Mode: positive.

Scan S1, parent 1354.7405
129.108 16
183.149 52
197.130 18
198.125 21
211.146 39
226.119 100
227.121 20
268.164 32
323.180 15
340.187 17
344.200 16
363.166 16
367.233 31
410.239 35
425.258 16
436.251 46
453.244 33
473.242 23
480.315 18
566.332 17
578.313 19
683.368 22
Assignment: No formula scored well. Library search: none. Elutes at 5.3 min.

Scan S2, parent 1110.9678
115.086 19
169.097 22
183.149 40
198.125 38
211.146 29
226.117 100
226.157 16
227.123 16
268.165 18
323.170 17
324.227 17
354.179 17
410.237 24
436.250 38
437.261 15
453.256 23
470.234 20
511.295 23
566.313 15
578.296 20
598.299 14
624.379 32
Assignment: Low-mass fragments fit 169.097 C8H13N2O2+, 115.086 C5H11N2O+. No formula scored well. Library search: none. Elutes at 5.5 min.

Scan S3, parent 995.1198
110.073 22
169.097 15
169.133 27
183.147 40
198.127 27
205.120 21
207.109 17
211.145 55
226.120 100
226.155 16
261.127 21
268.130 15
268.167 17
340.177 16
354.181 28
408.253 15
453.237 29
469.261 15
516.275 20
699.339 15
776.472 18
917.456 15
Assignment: Low-mass fragments fit 169.133 C9H17N2O+, 169.097 C8H13N2O2+. No formula scored well. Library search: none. Elutes at 5.5 min.

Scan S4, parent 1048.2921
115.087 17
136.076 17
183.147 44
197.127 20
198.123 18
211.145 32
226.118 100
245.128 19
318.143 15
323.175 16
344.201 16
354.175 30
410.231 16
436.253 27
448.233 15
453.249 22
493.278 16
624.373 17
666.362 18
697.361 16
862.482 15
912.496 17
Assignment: Low-mass fragments fit 136.076 C8H10NO+, 115.087 C5H11N2O+. No formula scored well. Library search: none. Elutes at 5.5 min.

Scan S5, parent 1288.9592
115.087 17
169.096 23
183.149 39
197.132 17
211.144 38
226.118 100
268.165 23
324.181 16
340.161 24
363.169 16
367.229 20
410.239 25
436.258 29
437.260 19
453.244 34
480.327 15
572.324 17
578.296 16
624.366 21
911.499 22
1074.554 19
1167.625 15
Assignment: Low-mass fragments fit 115.087 C5H11N2O+. No formula scored well. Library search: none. Elutes at 5.2 min.

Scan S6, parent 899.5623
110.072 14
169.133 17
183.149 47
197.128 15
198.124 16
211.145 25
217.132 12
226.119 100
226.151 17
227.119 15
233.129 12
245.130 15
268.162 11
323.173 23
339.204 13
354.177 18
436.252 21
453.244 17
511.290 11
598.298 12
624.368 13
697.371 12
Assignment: No formula scored well. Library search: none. Elutes at 5.2 min.

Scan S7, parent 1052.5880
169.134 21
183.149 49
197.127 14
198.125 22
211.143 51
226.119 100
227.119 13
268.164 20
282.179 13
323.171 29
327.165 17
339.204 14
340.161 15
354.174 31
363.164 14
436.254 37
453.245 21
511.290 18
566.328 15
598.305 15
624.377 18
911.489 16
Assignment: Low-mass fragments fit 169.134 C9H17N2O+. No formula scored well. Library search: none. Elutes at 5.3 min.

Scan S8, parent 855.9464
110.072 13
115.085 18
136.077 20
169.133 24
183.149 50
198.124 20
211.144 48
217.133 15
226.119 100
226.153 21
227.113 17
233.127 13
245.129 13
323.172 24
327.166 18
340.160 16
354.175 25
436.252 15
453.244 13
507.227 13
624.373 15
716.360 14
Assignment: Low-mass fragments fit 169.133 C9H17N2O+. No formula scored well. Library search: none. Elutes at 5.0 min.

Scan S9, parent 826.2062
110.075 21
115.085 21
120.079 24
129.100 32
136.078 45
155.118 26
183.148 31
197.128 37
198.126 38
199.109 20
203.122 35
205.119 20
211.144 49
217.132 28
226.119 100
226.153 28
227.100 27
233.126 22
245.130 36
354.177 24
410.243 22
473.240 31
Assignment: Low-mass fragments fit 155.118 C8H15N2O+. No formula scored well. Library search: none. Elutes at 4.6 min.

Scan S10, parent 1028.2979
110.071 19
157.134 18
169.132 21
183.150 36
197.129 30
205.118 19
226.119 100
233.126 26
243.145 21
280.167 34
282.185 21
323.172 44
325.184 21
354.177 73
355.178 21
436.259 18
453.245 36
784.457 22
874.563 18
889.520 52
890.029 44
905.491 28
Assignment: Low-mass fragments fit 157.134 C8H17N2O+, 110.071 C5H8N3+. No formula scored well. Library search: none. Elutes at 4.7 min.

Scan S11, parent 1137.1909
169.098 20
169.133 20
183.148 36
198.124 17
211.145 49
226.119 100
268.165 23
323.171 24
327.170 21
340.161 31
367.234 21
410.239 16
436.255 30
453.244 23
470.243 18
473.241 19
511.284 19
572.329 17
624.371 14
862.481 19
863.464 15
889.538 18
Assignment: Low-mass fragments fit 169.133 C9H17N2O+. No formula scored well. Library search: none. Elutes at 5.3 min.

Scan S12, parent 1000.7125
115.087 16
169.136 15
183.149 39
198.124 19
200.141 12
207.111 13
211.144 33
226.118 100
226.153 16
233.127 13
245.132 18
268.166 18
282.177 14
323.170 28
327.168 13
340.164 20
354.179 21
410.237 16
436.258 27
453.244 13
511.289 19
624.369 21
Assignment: Low-mass fragments fit 115.087 C5H11N2O+. No formula scored well. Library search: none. Elutes at 5.3 min.

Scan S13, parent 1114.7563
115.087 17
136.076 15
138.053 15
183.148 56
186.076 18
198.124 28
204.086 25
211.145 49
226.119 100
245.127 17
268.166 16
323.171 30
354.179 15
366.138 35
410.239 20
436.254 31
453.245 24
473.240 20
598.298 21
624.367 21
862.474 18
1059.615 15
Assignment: Low-mass fragments fit 115.087 C5H11N2O+. No formula scored well. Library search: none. Elutes at 5.0 min.

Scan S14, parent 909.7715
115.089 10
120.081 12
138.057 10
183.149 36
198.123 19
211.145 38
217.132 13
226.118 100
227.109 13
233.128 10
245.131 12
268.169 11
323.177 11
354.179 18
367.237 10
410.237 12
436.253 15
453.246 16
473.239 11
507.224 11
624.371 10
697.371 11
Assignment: Low-mass fragments fit 120.081 C8H10N+. No formula scored well. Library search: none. Elutes at 4.9 min.

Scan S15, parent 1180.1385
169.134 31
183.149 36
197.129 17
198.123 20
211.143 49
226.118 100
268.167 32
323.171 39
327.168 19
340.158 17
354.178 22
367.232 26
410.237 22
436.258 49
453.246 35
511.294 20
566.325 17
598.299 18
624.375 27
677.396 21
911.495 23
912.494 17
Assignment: Low-mass fragments fit 169.134 C9H17N2O+. No formula scored well. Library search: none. Elutes at 5.4 min.

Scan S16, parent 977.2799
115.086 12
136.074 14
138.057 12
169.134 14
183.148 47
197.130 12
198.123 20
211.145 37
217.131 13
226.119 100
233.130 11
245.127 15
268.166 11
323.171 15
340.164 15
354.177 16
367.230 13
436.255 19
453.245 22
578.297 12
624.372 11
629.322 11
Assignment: Low-mass fragments fit 169.134 C9H17N2O+, 115.086 C5H11N2O+. No formula scored well. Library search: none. Elutes at 5.0 min.

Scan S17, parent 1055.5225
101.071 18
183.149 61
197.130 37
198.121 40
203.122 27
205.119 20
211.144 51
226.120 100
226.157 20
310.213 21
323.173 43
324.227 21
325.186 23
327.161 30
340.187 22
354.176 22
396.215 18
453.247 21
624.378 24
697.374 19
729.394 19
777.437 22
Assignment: Low-mass fragments fit 101.071 C4H9N2O+. No formula scored well. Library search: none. Elutes at 5.5 min.

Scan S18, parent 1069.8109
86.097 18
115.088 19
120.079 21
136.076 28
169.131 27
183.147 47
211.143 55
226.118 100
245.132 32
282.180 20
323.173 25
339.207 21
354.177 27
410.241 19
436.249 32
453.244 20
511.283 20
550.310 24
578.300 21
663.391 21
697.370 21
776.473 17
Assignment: Low-mass fragments fit 136.076 C8H10NO+, 86.097 C5H12N+. No formula scored well. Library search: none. Elutes at 5.4 min.

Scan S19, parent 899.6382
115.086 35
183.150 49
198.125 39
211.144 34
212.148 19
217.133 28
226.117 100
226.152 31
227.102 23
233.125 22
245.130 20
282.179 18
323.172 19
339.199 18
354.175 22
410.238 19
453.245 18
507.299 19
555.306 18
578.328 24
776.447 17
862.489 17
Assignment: Low-mass fragments fit 115.086 C5H11N2O+. No formula scored well. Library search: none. Elutes at 5.4 min.

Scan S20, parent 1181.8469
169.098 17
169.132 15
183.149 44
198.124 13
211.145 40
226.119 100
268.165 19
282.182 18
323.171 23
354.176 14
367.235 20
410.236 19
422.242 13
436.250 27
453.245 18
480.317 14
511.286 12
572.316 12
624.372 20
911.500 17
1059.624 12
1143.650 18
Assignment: Low-mass fragments fit 169.098 C8H13N2O2+. No formula scored well. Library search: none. Elutes at 5.3 min.

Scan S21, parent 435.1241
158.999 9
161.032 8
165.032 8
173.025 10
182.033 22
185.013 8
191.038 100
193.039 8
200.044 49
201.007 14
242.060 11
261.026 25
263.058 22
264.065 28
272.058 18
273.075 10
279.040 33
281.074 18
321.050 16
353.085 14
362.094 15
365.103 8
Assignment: No formula scored well. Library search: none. Elutes at 0.5 min.

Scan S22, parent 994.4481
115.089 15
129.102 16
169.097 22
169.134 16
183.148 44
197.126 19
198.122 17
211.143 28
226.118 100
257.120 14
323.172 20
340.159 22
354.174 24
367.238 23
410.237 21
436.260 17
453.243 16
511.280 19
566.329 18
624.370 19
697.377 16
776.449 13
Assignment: Best ion formula, uncertain: C43H68N11O12S2+. Estimated probability 0.85. Elutes at 5.4 min.
Chance of each structure: Atosiban, CCOc1ccc(CC2NC(=O)CCSSCC(C(=O)N3CCCC3C(=O)NC(CCCN)C(=O)NCC(N)=O)NC(=O)C(CC(N)=O)NC(=O)C(C(C)O)NC(=O)C(C(C)CC)NC2=O)cc1 as [M+H]+, p=0.07; CCOc1ccc(CC2NC(=O)CCSSCC(C(=O)N3CCCC3C(=O)NC(CCCN)C(=O)NCC(N)=O)N3C(=O)CC(NC(=O)C(C(C)O)NC(=O)C(C(C)CC)NC2=O)C3=O)cc1 as [M+NH4]+, p=0.03; CCOc1ccc(CC2NC(=O)CCSSCC(C(=O)N3CCCC3C(=O)NC(CCCN)C(=O)NCC(N)=O)NC(=O)C(CC(N)=O)NC(=O)C(C(C)O)NC(=O)C(CC(C)C)NC2=O)cc1 as [M+H]+, p=0.03; other, p=0.87
Peaks: 129.102 C6H13N2O+; 169.097 C8H13N2O2+; 169.134 C9H17N2O+; 211.143 C9H17N5O+•; 226.118 C10H16N3O3+

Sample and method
Species: Homo sapiens
Instrument: maXis
Method: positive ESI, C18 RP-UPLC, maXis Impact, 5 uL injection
Clinical group: healthy
Material: breast milk
Extract: methanol-water (4:1)
Tags: breast milk, GNPS, SEED CMI
MassIVE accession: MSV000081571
